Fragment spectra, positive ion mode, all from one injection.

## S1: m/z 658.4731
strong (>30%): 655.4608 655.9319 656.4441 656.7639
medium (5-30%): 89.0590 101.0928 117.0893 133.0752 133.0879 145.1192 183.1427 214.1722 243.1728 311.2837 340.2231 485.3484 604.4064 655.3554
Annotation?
Ion formula probably C32H68NO12+. This spectrum alone may not be enough to confirm it. Much of the strong signal is not assigned to this ion. It comes off at 8.7 min.

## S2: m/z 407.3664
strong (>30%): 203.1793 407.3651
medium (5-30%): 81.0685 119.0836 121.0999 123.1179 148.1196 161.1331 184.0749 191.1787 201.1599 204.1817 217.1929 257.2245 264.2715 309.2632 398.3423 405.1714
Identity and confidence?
Formula: undetermined. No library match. It comes off at 8.8 min.

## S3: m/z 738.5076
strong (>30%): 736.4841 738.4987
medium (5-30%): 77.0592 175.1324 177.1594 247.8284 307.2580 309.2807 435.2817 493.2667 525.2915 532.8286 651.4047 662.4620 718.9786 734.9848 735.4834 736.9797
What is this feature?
Low-mass fragments fit 77.0592 C3H9O2+. Formula: undetermined. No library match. It comes off at 9.3 min.

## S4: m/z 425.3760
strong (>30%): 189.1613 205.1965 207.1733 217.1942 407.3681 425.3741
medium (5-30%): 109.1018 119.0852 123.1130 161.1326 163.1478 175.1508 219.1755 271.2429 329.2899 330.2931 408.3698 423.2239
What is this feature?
Ion formula probably C30H49O+. It comes off at 9.1 min.

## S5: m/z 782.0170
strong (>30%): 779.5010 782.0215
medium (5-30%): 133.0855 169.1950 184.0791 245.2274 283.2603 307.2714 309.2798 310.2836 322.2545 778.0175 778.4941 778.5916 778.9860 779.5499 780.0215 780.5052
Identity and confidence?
Low-mass fragments fit 169.1950 C12H25+, 133.0855 C6H13O3+. Possible markers: 133.0855 (polyethylene glycol unit). Formula: undetermined. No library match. It comes off at 8.8 min.

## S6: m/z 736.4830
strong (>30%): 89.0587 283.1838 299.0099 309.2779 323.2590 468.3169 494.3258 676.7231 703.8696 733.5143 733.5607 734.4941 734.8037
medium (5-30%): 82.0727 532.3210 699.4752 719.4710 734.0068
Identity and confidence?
Low-mass fragments fit 89.0587 C4H9O2+. Possible markers: 89.0587 (polyethylene glycol unit). Formula: undetermined. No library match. It comes off at 9.0 min.

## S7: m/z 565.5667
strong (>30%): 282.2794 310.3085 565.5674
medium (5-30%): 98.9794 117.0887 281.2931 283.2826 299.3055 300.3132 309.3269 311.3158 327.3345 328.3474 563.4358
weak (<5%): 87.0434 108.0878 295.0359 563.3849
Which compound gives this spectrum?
Likely N-[2-(hexadecanoylamino)ethyl]octadecanamide, CCCCCCCCCCCCCCCCCC(=O)NCCNC(=O)CCCCCCCCCCCCCCC or a close isomer (C36H72N2O2, [M+H]+). Estimated probability 0.71. It comes off at 8.8 min.
Fragment ions: m/z 281.2931 C18H37N2+ | m/z 282.2794 C18H36NO+ | m/z 299.3055 C18H39N2O+ | m/z 309.3269 C20H41N2+ | m/z 310.3085 C20H40NO+ | m/z 327.3345 C20H43N2O+ | m/z 565.5674 precursor
Possible structures for C36H72N2O2 [M+H]+ (probability): N-[2-(hexadecanoylamino)ethyl]octadecanamide, CCCCCCCCCCCCCCCCCC(=O)NCCNC(=O)CCCCCCCCCCCCCCC 0.71 | not listed 0.29

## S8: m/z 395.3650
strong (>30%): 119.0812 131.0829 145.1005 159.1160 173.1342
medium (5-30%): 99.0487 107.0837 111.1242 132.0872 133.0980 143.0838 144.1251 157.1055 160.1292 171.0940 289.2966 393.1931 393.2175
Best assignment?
Low-mass fragments fit 159.1160 C12H15+, 145.1005 C11H13+, 119.0812 C4H11N2O2+. Formula: undetermined. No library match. It comes off at 9.1 min.
